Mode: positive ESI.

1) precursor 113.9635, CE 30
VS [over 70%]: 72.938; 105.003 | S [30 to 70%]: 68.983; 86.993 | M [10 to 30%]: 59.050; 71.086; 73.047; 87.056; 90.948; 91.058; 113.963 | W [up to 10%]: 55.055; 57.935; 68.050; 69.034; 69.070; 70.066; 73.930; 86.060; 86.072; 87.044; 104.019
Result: Unassigned. The spectrum may be mixed. Retention time: 64 s.

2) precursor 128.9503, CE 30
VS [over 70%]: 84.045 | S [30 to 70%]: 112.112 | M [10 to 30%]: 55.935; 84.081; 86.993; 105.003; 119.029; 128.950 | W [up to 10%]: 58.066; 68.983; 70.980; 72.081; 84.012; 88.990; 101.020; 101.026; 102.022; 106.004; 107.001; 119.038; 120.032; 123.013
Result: Unassigned. The spectrum may be mixed. Retention time: 64 s.

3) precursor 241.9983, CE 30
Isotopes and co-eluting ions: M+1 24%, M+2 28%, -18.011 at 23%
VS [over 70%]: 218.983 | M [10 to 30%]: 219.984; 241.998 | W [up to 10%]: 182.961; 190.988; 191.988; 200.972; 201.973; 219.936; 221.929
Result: Likely inorganic or metal-containing ion. (p = 0.80). Retention time: 64 s.

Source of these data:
Sample origin: Homo sapiens
Material: colorectal cancer cells
Treatment: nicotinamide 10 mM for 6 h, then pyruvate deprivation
Time: 72 h pyruvate deprivation
Method: positive mode, HSS T3 reversed phase
Genotype: SIRT3 knockdown (shSIRT3)
Strain: RKO
Study: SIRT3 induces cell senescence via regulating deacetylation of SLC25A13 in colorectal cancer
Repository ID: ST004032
